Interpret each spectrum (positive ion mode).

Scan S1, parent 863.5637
742.963   7, 740.670   7,
606.551   22, 605.547   61 [C39H73O4+],
604.537   24, 603.532   100 [C39H71O4+],
556.299   7, 520.507   31,
503.496   10, 502.505   12,
476.263   9, 265.252   10 [C18H33O+],
264.268   23, 151.148   7 [C11H19+]
Interpretation: C45H84O13P+; most likely C45H83O13P as [M+H]+. No structure assigned. Class: Glycerophospholipids. (p = 0.74). RT 6.7 min.

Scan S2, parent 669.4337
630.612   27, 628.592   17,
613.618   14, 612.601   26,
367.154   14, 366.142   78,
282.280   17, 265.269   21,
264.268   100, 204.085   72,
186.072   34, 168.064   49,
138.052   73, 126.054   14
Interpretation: Fragments with one fitting formula: 126.054 C6H8NO2+. RT 8.0 min.

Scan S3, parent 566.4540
566.456   61 [precursor], 547.365   8,
510.310   7, 279.143   9,
185.077   10, 184.071   88,
152.070   13 [C8H10NO2+], 137.080   8,
136.072   7, 125.000   21 [C2H6O4P+],
123.081   9, 105.110   8,
104.138   9, 104.107   100 [C5H14NO+]
Interpretation: Tentatively the lipid LPC O-22:0 (C30H64NO6P, [M+H]+). (p = 0.68). RT 9.8 min.

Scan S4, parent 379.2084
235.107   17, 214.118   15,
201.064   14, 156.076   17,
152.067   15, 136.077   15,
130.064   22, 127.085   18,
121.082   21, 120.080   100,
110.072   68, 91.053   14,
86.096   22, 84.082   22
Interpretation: Fragments with one fitting formula: 156.076 C6H10N3O2+, 130.064 C9H8N+, 120.080 C8H10N+, 86.096 C5H12N+. RT 3.3 min.

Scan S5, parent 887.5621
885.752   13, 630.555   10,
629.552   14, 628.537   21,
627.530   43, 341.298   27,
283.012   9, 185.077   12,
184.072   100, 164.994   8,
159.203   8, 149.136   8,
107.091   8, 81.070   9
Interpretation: Fragments with one fitting formula: 81.070 C6H9+. RT 9.7 min.

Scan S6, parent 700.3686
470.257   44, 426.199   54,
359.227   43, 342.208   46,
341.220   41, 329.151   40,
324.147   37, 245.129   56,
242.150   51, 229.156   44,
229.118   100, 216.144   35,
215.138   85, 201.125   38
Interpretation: No annotation. RT 4.4 min.

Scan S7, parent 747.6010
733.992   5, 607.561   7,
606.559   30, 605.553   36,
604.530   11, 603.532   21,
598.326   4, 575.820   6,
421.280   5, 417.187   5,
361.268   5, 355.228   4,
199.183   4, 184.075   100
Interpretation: Formula candidates: C41H84N2O7P+ (72% of fragment height). RT 5.9 min.

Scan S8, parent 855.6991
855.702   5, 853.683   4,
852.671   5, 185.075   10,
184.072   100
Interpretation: Tentatively the lipid PC O-42:3 (C50H96NO7P, [M+H]+). What was isolated is the M+1 isotope of that ion. (p = 0.68). RT 12.5 min.

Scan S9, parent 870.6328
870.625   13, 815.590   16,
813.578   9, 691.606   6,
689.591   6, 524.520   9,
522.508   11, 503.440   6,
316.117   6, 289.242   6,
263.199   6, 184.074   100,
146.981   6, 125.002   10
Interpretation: Best ion formula, uncertain: C52H89NO7P+. This scan alone may not settle the call. RT 11.3 min.

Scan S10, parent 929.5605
518.323   25 [C26H49NO7P+], 497.335   10,
496.341   32, 480.308   24,
479.290   9, 477.274   28,
476.271   100, 454.289   36,
433.227   15, 340.288   18,
339.291   32, 337.284   10 [C20H37N2O2+],
314.270   10, 313.268   19
Interpretation: Tentatively the lipid LPE 16:0 (C21H44NO7P, [2M+Na]+). Another ion of the same compound would help confirm this. (p = 0.61). RT 6.8 min.

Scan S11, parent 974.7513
957.752   19, 956.740   20 [C54H102NO12+ (H2O lost)],
954.731   28, 742.557   9,
635.643   11, 634.623   15,
633.640   45, 632.635   100 [C42H82NO2+],
631.617   34, 630.623   60,
614.617   25, 264.269   48 [C18H34N+],
252.271   12, 184.078   13
Interpretation: C54H104NO13+; most likely C54H103NO13 as [M+H]+. No structure assigned. Class: Sphingolipids. This scan alone may not settle the call. (p = 0.87). RT 9.2 min.
Candidates for C54H103NO13 [M+H]+, with the chance of each: CCCCCCCCCCCCCC=CC(O)C(COC1OC(CO)C(O)C(OC2OC(CO)C(O)C(O)C2O)C1O)NC(=O)CCCCCCCCCCCCCCCCCCCCCCC 0.09 | CCCCCCCCCCCCCC=CC(O)C(COC1OC(CO)C(O)C(O)C1OC1OC(CO)C(O)C(O)C1O)NC(=O)CCCCCCCCCCCCCCCCCCCCCCC 0.07 | not listed 0.84

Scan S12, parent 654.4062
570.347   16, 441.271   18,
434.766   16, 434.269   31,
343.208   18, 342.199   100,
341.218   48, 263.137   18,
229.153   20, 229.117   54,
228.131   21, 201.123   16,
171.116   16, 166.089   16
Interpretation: Not annotated. RT 4.4 min.

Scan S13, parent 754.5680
613.551   15 [C41H73O3+ (C2H8NO4P lost)], 612.536   12 [C40H70NO3+ (C3H11O4P lost)],
611.542   14, 392.291   40 [C20H43NO4P+],
389.305   10 [C25H41O3+], 363.287   38 [C23H39O3+],
362.274   48, 361.271   94 [C23H37O3+],
337.273   18 [C21H37O3+], 307.299   19 [C21H39O+],
269.227   15, 203.178   20 [C15H23+],
184.073   100, 121.100   20 [C9H13+]
Interpretation: Best ion formula, uncertain: C43H81NO7P+. (p = 0.72). RT 11.2 min.

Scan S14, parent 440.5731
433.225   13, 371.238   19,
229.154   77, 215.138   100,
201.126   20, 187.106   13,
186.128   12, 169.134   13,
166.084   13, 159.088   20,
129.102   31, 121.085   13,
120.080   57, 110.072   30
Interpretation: Fragments with one fitting formula: 129.102 C6H13N2O+. RT 3.3 min.

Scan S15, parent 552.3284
368.319   9, 367.321   32,
338.216   7, 259.167   10,
235.989   8, 184.126   8,
184.072   100, 165.102   7,
153.040   8, 132.104   7,
119.087   7, 111.079   8,
98.984   8 [H4O4P+], 86.096   9 [C5H12N+]
Interpretation: Best ion formula, uncertain: C26H51NO9P+. (p = 0.76). RT 7.5 min.

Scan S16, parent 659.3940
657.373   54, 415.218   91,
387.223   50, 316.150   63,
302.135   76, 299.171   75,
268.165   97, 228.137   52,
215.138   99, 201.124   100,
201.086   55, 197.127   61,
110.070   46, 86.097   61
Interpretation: No annotation. RT 3.9 min.

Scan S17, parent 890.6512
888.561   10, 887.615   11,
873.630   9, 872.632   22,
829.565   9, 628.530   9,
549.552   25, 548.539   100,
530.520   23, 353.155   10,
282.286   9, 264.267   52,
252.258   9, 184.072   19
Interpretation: Probably Hex2Cer 36:1;O2, C48H91NO13, as [M+H]+. RT 13.0 min.

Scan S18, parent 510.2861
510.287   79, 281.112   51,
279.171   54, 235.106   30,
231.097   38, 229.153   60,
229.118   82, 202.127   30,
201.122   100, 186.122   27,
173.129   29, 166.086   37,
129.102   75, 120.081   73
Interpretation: Fragments with one fitting formula: 129.102 C6H13N2O+. RT 3.8 min.

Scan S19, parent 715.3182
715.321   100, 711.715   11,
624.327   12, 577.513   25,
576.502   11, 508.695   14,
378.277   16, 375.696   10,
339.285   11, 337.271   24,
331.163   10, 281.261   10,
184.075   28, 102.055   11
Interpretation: Fragments with one fitting formula: 102.055 C4H8NO2+. RT 6.3 min.

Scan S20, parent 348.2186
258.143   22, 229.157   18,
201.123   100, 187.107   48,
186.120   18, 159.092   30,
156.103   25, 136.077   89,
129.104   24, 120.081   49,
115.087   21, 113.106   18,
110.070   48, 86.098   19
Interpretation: Fragments with one fitting formula: 159.092 C10H11N2+, 120.081 C8H10N+, 113.106 C6H13N2+. RT 2.9 min.

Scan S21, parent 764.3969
762.401   13, 666.969   10,
600.325   20, 599.328   22,
492.747   8, 487.234   23,
486.234   100 [C24H32N5O6+], 458.241   18,
374.148   9 [C22H20N3O3+], 373.149   31,
229.153   19 [C11H21N2O3+], 215.135   9,
120.081   11 [C8H10N+], 118.084   8
Interpretation: Best ion formula, uncertain: C39H54N7O9+. (p = 0.55). RT 5.0 min.

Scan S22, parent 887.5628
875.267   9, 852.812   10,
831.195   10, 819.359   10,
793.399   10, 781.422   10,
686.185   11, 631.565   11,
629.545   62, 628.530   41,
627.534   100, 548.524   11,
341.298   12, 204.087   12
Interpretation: Probably PI 38:4, C47H83O13P, as [M+H]+. RT 5.9 min.

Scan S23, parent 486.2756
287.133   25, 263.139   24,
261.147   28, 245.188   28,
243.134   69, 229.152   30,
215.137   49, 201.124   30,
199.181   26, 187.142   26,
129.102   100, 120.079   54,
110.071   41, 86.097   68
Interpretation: Fragments with one fitting formula: 129.102 C6H13N2O+, 110.071 C5H8N3+, 86.097 C5H12N+. RT 3.8 min.

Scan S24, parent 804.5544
804.556   7 [precursor], 802.588   5,
749.506   12, 745.479   7 [C43H70O8P+ (C3H9N lost)],
625.516   7, 622.488   4,
621.479   6, 389.310   4,
361.270   5, 186.078   4,
185.076   8, 184.073   100,
146.981   12, 86.094   4
Interpretation: C46H79NO8P+; most likely C46H78NO8P as [M+H]+. No structure assigned. This scan alone may not settle the call. (p = 0.85). RT 12.8 min.

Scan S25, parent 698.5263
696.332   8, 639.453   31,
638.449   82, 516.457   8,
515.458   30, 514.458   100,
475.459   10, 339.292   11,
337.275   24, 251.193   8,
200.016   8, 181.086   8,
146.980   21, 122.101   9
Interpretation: Tentatively the lipid SM 32:1;O2 (C37H75N2O6P, [M+Na]+). What was isolated is the M+1 isotope of that ion. (p = 0.66). RT 12.3 min.

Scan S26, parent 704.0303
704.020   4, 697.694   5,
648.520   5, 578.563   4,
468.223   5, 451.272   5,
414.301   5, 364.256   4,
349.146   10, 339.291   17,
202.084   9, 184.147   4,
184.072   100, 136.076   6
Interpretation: Formula candidates: C19H22F3NO22P+ (34% of fragment height). RT 5.6 min.

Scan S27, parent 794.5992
607.557   16, 606.551   43,
605.550   35 [C39H73O4+ (C5H13NNaO3P lost)], 267.267   3,
265.252   4, 185.073   5,
184.073   100
Interpretation: Best ion formula, uncertain: C44H86NNaO7P+. Another ion of the same compound would help confirm this. (p = 0.81). RT 7.4 min.

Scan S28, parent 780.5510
780.549   18 [precursor], 722.475   6,
721.475   14 [C39H71NaO8P+ (C3H9N lost)], 599.489   3,
598.484   7, 597.483   13,
575.502   4, 389.301   5 [C23H42NaO3+],
387.286   5 [C23H40NaO3+], 361.275   4,
337.271   3, 185.076   4,
184.073   100, 146.981   11 [C2H5NaO4P+]
Interpretation: Best ion formula, uncertain: C42H80NNaO8P+. Class: Glycerophospholipids. (p = 0.62). RT 8.2 min.

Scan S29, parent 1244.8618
808.577   4, 798.625   4,
788.613   4 [C44H87NO8P+], 784.594   4,
768.585   6, 762.592   8 [C42H86NO6P2+],
761.598   6, 760.574   20,
759.575   51, 758.570   100,
657.240   6, 528.227   3,
366.141   19, 184.072   23
Interpretation: Best ion formula, uncertain: C64H128NO17P2+. Class: Glycerophospholipids. (p = 0.65). RT 8.3 min.

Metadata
Organism: Homo sapiens
MS platform: maXis
Preparation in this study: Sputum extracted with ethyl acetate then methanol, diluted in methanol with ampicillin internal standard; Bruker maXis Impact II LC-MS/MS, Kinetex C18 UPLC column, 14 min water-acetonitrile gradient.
Extract: ethyl acetate and methanol
Method: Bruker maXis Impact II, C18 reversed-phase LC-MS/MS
Material: sputum
Clinical group: cystic fibrosis
Data set: Longitudinal CF Sputum Samples
Tags: Cystic Fibrosis
Repository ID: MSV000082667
